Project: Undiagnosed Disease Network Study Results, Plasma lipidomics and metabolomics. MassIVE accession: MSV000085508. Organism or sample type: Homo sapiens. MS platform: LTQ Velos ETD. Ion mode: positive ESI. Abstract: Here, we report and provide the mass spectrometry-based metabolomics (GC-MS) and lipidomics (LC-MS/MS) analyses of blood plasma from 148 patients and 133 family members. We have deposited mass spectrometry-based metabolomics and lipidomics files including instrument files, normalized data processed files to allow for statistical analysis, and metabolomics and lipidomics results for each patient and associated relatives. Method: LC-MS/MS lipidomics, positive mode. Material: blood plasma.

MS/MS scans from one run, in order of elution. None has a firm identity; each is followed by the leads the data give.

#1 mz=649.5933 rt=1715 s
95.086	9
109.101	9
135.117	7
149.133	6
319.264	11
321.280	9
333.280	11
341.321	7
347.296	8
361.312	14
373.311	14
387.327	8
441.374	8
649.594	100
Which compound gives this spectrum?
Best ion formula, uncertain: C45H77O2+.
Fragment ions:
95.086 C7H11+
109.101 C8H13+
135.117 C10H15+
149.133 C11H17+
319.264 C21H35O2+
321.280 C21H37O2+
333.280 C22H37O2+
341.321 C25H41+
347.296 C23H39O2+
361.312 C24H41O2+
373.311 C25H41O2+
387.327 C26H43O2+
441.374 C30H49O2+
649.594 C45H77O2+ precursor

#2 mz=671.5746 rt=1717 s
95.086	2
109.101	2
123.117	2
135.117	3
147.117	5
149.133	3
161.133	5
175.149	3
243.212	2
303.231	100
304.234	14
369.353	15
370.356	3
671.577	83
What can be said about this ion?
Tentatively the lipid CE 18:2 (C45H76O2, [M+Na]+).
Fragment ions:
147.117 C11H15+
161.133 C12H17+
303.231 C18H32NaO2+
369.353 C27H45+
671.577 C45H76NaO2+ precursor

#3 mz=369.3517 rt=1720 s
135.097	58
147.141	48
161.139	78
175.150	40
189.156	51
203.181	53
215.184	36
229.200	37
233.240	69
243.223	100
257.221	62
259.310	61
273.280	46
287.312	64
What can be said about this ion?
Best ion formula, uncertain: C27H45+. Much of the strong signal is not assigned to this ion.

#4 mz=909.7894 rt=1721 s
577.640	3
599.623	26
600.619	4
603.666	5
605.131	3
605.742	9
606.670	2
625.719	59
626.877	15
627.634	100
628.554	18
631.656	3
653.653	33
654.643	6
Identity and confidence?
The ion is C57H106NaO6+. This scan alone may not settle the call.

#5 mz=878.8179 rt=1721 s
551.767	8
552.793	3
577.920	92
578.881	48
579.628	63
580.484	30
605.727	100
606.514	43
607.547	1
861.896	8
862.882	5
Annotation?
Best ion formula, uncertain: C55H108NO6+. Much of the strong signal is not assigned to this ion.

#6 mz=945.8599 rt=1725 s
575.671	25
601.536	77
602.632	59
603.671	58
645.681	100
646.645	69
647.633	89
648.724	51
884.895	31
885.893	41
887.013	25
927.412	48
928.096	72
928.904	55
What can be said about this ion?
Best ion formula, uncertain: C59H113N2O6+. This ion alone may not settle the call.

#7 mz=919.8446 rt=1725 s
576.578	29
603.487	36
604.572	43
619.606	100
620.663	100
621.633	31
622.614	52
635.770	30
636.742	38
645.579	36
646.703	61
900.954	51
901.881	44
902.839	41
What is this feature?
Best ion formula, uncertain: C57H111N2O6+. This ion alone may not settle the call.

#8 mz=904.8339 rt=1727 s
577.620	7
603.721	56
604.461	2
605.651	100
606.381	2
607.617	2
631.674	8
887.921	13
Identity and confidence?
Best ion formula, uncertain: C57H110NO6+. This scan alone may not settle the call.
Fragment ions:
631.674 C44H87O+

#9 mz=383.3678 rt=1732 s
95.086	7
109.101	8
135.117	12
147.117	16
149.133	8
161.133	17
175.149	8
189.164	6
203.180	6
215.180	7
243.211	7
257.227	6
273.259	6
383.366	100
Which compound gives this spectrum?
The ion is C28H47+.
Chance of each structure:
Campesterol, CC(C)C(C)CCC(C)C1CCC2C3CC=C4CC(O)CCC4(C)C3CCC12C as [M+H-H2O]+ (0.30)
6alpha-hydroxycampestanol, CC(C)C(C)CCC(C)C1CCC2C3CC(O)C4CC(O)CCC4(C)C3CCC12C as [M+H-2H2O]+ (0.04)
none of these (0.66)
Fragment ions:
95.086 C7H11+
109.101 C8H13+
135.117 C10H15+
147.117 C11H15+
149.133 C11H17+
161.133 C12H17+
175.149 C13H19+
189.164 C14H21+
203.180 C15H23+
215.180 C16H23+
243.211 C18H27+
257.227 C19H29+
273.259 C20H33+
383.366 C28H47+ precursor

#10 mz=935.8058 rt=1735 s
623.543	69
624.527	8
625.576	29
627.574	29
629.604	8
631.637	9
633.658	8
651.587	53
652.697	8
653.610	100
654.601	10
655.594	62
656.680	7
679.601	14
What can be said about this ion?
Best ion formula, uncertain: C59H108NaO6+.
Fragment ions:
623.543 C42H71O3+
625.576 C39H77O5+
633.658 C43H85O2+
653.610 C41H81O5+

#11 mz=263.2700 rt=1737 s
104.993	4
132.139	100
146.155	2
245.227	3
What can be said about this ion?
Best ion formula, uncertain: C14H35N2O2+.
Fragment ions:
132.139 C7H18NO+

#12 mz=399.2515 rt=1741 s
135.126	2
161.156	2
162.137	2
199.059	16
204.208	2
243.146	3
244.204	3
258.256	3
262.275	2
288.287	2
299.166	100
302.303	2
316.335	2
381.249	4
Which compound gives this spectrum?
Best ion formula, uncertain: C18H40O7P+. Much of the strong signal is not assigned to this ion.

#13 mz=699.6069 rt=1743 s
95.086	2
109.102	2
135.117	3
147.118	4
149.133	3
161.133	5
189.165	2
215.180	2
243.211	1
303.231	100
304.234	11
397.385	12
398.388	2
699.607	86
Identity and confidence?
[M+Na]+ of C47H80O2; probably SE 29:1/18:2, CCCCCC=CCC=CCCCCCCCC(=O)OC1CCC2(C)C(=CCC3C2CCC2(C)C(C(C)CCC(CC)C(C)C)CCC32)C1 or a near isomer.
Chance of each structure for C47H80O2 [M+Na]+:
SE 29:1/18:2, CCCCCC=CCC=CCCCCCCCC(=O)OC1CCC2(C)C(=CCC3C2CCC2(C)C(C(C)CCC(CC)C(C)C)CCC32)C1 (0.79)
none of these (0.21)
Fragment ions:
147.118 C11H15+
161.133 C12H17+
303.231 C18H32NaO2+
397.385 C29H49+
699.607 C47H80NaO2+ precursor

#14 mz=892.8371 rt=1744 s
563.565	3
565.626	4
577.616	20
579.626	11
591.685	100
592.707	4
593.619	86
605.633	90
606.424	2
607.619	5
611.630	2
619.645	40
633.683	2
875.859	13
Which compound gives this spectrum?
Best ion formula, uncertain: C56H110NO6+. This scan alone may not settle the call.

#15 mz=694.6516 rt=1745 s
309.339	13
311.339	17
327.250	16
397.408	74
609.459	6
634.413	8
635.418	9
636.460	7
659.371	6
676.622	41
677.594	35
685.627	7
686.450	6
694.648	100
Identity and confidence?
Best ion formula, uncertain: C47H84NO2+. This scan alone may not settle the call.

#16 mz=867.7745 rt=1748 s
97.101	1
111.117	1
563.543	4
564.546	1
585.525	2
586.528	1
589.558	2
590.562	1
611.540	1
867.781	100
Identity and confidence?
Best ion formula, uncertain: C55H104NaO5+.
Fragment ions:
97.101 C7H13+
111.117 C8H15+
563.543 C37H71O3+
589.558 C39H73O3+
611.540 C39H72NaO3+
867.781 C55H104NaO5+ precursor

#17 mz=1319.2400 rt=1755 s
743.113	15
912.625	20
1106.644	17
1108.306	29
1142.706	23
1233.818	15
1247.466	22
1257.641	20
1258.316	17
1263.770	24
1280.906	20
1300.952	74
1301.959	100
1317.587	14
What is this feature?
Best ion formula, uncertain: C90H160NO4+. This ion alone may not settle the call. Much of the strong signal is not assigned to this ion.

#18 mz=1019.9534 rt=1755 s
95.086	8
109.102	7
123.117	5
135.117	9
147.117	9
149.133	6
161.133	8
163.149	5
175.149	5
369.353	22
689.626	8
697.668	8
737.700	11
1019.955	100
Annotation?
Tentatively CC(C)CCCC(C)C1CCC2C3CC=C4CC(CCCCCCCCC=CCCCCCCCC(=O)OC5CCC6(C)C(=CCC7C6CCC6(C)C(C(C)CCCC(C)C)CCC76)C5)CCC4(C)C3CCC12C or a related isomer (C72H122O2, [M+H]+).
Chance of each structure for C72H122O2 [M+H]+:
CC(C)CCCC(C)C1CCC2C3CC=C4CC(CCCCCCCCC=CCCCCCCCC(=O)OC5CCC6(C)C(=CCC7C6CCC6(C)C(C(C)CCCC(C)C)CCC76)C5)CCC4(C)C3CCC12C (0.40)
none of these (0.60)
Fragment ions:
95.086 C7H11+
109.102 C8H13+
123.117 C9H15+
135.117 C10H15+
147.117 C11H15+
149.133 C11H17+
161.133 C12H17+
163.149 C12H19+
175.149 C13H19+
369.353 C27H45+
689.626 C48H81O2+
697.668 C51H85+
737.700 C54H89+
1019.955 C72H123O2+ precursor

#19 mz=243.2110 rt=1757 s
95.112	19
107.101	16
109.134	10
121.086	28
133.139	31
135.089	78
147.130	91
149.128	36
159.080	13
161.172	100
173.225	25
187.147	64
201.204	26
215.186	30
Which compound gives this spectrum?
The ion is C18H27+. This scan alone may not settle the call. Much of the strong signal is not assigned to this ion.

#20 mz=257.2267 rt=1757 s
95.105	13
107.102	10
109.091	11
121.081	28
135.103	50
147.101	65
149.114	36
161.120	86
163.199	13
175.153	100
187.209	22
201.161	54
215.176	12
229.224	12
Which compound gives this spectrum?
The ion is C19H29+. This scan alone may not settle the call. Much of the strong signal is not assigned to this ion.

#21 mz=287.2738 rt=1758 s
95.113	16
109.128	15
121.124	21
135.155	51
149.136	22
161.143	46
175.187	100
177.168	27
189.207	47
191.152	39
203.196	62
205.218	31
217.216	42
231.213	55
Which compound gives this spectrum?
The ion is C21H35+. This scan alone may not settle the call. Much of the strong signal is not assigned to this ion.

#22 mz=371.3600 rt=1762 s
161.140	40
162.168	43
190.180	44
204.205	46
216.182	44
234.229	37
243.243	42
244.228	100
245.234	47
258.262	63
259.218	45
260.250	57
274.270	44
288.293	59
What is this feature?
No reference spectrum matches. Formula: undetermined. Small ions: 161.140 C6H17N4O+.

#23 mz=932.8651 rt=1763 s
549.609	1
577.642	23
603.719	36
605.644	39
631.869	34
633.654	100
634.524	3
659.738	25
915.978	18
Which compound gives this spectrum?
Best ion formula, uncertain: C59H114NO6+. This scan alone may not settle the call.

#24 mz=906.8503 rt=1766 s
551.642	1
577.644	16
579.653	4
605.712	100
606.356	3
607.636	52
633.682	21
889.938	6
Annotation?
Best ion formula, uncertain: C57H112NO6+. This scan alone may not settle the call.

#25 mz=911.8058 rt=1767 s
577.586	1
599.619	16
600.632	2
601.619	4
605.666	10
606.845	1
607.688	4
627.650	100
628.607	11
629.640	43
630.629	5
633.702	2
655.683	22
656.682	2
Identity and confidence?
The ion is C57H108NaO6+. This scan alone may not settle the call.

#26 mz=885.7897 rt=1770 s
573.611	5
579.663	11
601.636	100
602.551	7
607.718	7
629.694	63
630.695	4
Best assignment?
The ion is C55H106NaO6+. This scan alone may not settle the call.

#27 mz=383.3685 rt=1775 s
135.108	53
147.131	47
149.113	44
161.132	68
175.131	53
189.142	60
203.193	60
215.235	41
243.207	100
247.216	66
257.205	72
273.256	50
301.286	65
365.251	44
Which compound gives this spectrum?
Best ion formula, uncertain: C28H47+. This scan alone may not settle the call. Much of the strong signal is not assigned to this ion.

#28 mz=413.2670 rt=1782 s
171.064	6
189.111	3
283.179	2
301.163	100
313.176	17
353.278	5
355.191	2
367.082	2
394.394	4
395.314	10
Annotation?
Best ion formula, uncertain: C24H38NaO4+. This ion alone may not settle the call.

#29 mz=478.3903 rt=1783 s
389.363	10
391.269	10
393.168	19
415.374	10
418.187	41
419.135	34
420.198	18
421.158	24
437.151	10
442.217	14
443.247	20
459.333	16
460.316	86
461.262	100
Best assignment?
Best ion formula, uncertain: C29H52NO4+. This scan alone may not settle the call.
